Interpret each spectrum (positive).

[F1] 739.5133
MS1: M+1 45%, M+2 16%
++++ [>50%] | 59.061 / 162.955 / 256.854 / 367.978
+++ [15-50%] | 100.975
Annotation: Tentatively the lipid SM 34:2;O2 (C39H77N2O6P, [M+K]+). Another ion of the same compound would help confirm this. Estimated probability 0.59. RT 165 s. CE 30.
Assigned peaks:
- 59.061 = C2H7N2+

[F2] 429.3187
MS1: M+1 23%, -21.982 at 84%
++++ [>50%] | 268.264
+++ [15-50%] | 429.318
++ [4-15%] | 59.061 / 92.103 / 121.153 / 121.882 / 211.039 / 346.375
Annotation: The ion is C22H46NaO6+. Another ion of the same compound would help confirm this. Much of the strong signal is not assigned to this ion. RT 77 s. CE 30.

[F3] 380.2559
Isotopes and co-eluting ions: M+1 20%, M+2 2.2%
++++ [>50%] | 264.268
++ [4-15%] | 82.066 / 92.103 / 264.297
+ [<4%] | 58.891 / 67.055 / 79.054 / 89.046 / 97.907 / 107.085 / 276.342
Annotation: The ion is C18H39NO5P+. This scan alone may not settle the call. RT 94 s. CE 30.

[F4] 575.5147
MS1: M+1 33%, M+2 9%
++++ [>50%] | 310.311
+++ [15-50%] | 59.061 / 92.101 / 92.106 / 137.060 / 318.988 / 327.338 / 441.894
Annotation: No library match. Candidate ion formulas, none certain: C36H67N2O3+ (47% of fragment height). The first would be C36H66N2O3 as [M+H]+. Assuming C36H67N2O3+: fragment formulas: 327.338 C20H43N2O+, 310.311 C20H40NO+, 137.060 C8H9O2+, 59.061 C2H7N2+. RT 158 s. CE 30.

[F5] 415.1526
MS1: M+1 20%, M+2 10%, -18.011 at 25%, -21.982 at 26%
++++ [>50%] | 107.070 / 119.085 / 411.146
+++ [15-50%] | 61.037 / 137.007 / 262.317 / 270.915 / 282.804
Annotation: Tentative composition C21H28KO6+. Another ion of the same compound would help confirm this. Much of the strong signal is not assigned to this ion. RT 73 s. CE 30.

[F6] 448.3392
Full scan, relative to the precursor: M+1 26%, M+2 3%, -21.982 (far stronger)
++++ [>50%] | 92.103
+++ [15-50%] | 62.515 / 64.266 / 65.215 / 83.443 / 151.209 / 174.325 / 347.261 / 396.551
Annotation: The ion is C25H47NNaO4+. Another ion of the same compound would help confirm this. Much of the strong signal is not assigned to this ion. RT 103 s. CE 30.

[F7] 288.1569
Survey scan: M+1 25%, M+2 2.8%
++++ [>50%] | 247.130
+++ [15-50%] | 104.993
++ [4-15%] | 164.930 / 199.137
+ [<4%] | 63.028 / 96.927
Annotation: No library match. No formula scored well. RT 33 s. CE 30.

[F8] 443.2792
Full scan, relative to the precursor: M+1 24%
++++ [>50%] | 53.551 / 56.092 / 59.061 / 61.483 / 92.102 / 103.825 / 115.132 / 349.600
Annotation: Tentative composition C27H39O5+. Another ion of the same compound would help confirm this. Much of the strong signal is not assigned to this ion. RT 87 s. CE 30.

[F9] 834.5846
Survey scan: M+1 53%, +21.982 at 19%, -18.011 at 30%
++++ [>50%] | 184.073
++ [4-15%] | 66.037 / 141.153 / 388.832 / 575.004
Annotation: Tentative composition C44H85NO11P+. Another ion of the same compound would help confirm this. Estimated probability 0.57. RT 129 s. CE 30.
Assigned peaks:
- 184.073 = C5H15NO4P+

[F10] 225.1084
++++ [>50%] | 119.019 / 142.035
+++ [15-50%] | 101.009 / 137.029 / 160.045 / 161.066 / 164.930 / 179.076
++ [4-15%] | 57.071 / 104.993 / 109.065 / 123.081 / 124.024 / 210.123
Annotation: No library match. No formula scored well. The spectrum may be mixed. RT 32 s. CE 30.

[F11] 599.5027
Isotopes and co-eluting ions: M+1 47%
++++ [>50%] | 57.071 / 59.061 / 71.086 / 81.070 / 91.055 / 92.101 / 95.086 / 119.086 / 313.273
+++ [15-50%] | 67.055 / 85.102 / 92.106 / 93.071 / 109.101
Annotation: Tentative composition C39H67O4+. Class: Glycerolipids. Estimated probability 0.59. RT 160 s. CE 30.
Assigned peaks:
- 57.071 = C4H9+
- 67.055 = C5H7+
- 71.086 = C5H11+
- 81.070 = C6H9+
- 85.102 = C6H13+
- 91.055 = C7H7+
- 93.071 = C7H9+
- 95.086 = C7H11+
- 109.101 = C8H13+
- 119.086 = C9H11+

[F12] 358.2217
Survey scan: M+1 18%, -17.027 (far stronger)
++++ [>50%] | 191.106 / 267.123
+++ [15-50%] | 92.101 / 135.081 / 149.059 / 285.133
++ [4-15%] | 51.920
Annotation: The ion is C18H32NO6+. Another ion of the same compound would help confirm this. RT 47 s. CE 30.

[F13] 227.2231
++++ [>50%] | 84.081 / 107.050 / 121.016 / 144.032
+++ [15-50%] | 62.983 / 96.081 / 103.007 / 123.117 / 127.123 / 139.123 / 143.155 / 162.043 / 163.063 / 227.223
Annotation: Tentative composition C12H27N4+. Much of the strong signal is not assigned to this ion. The spectrum may be mixed. RT 66 s. CE 30.

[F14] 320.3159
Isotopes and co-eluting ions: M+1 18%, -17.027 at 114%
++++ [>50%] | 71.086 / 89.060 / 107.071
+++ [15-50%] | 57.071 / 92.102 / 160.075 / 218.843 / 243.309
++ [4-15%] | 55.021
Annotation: Likely formula C18H38O3 ([M+NH4]+, ion C18H42NO3+). Estimated probability 0.89. RT 93 s. CE 30.
Assigned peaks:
- 57.071 = C4H9+
- 71.086 = C5H11+
- 107.071 = C4H11O3+
Possible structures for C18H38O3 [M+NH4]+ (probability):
- 2-(2-tetradecoxyethoxy)ethanol, CCCCCCCCCCCCCCOCCOCCO, p=50%
- none of these, p=50%

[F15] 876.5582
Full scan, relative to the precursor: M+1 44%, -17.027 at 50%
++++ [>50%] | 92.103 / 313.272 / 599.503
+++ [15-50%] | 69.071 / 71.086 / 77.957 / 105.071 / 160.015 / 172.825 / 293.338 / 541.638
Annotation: Tentative composition C45H83NO13P+. RT 160 s. CE 30.

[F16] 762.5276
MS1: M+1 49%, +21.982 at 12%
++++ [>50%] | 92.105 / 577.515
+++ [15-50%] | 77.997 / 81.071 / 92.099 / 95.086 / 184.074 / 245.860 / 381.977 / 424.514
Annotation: Tentative composition C40H77NO10P+. RT 167 s. CE 30.

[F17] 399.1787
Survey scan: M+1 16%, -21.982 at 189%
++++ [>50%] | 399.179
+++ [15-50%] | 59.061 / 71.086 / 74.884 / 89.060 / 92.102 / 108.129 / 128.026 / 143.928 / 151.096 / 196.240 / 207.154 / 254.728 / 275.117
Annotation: Tentative composition C21H28NaO6+. Another ion of the same compound would help confirm this. RT 73 s. CE 30.

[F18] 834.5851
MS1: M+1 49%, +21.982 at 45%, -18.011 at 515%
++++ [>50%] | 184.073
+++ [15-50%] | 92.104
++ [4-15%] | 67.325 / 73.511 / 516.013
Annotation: Tentative composition C44H85NO11P+. Another ion of the same compound would help confirm this. Estimated probability 0.59. RT 139 s. CE 30.
Assigned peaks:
- 184.073 = C5H15NO4P+

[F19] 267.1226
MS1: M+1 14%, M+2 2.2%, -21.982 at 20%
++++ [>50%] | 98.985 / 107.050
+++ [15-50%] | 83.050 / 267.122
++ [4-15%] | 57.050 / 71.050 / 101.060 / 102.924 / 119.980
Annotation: The ion is C14H19O5+. This scan alone may not settle the call. Estimated probability 0.97. RT 100 s. CE 30.
Assigned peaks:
- 71.050 = C4H7O+
- 83.050 = C5H7O+
- 101.060 = C5H9O2+
- 107.050 = C7H7O+
- 267.122 = C14H19O5+ precursor

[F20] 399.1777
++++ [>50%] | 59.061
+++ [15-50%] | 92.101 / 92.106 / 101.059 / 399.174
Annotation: The ion is C21H28NaO6+. Another ion of the same compound would help confirm this. Much of the strong signal is not assigned to this ion. The spectrum may be mixed. RT 152 s. CE 30.

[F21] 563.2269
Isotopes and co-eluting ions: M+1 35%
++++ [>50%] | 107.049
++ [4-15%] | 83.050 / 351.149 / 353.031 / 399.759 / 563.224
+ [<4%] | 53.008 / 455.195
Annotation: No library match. No formula scored well. RT 183 s. CE 30.

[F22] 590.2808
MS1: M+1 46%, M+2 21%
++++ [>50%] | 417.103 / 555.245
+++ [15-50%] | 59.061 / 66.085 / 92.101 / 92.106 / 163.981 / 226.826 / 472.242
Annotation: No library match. No formula scored well. Mass differences fit H2O + NH3 to 555.245. RT 148 s. CE 30.

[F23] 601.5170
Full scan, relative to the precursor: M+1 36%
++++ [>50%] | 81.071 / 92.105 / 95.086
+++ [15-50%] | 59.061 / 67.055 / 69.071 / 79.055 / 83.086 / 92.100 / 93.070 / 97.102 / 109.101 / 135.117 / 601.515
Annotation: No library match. No formula scored well. RT 179 s. CE 30.

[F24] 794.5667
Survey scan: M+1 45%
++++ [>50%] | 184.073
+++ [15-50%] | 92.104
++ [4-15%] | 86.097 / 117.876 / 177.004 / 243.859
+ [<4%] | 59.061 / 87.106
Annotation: The ion is C45H81NO8P+. Class: Glycerophospholipids. This scan alone may not settle the call. Estimated probability 0.96. RT 173 s. CE 30.
Assigned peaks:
- 86.097 = C5H12N+
- 184.073 = C5H15NO4P+

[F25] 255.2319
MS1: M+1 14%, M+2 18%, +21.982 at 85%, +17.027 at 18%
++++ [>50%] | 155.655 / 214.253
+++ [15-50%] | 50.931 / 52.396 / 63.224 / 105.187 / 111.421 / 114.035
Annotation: Tentative composition C16H31O2+. Much of the strong signal is not assigned to this ion. RT 65 s. CE 30.

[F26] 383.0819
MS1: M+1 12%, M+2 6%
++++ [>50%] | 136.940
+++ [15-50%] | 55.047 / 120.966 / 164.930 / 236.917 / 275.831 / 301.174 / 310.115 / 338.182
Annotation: Reads as inorganic or metal-containing ion. Estimated probability 0.65. RT 35 s. CE 30.

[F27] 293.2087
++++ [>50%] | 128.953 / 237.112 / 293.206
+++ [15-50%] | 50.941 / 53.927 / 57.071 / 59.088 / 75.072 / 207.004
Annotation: Tentative composition C16H30NaO3+. Another ion of the same compound would help confirm this. The spectrum may be mixed. RT 57 s. CE 30.

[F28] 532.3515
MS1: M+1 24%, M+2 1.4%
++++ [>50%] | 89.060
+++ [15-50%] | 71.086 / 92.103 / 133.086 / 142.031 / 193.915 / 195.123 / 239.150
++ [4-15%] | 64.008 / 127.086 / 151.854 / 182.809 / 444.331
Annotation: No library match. No formula scored well. RT 96 s. CE 30.

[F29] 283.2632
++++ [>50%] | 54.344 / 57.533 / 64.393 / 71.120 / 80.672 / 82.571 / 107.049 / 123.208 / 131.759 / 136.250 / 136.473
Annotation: The ion is C18H35O2+. Possibly formed in the source. Much of the strong signal is not assigned to this ion. The spectrum may be mixed. RT 86 s. CE 30.

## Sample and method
Organism: Homo sapiens
MS platform: Thermo Q Exactive Orbitrap
Extract: MeOH:MeCN:H2O (5:3:2)
Material: cultured CD34+-derived reticulocytes
Method: lipidomics, positive mode
Dataset: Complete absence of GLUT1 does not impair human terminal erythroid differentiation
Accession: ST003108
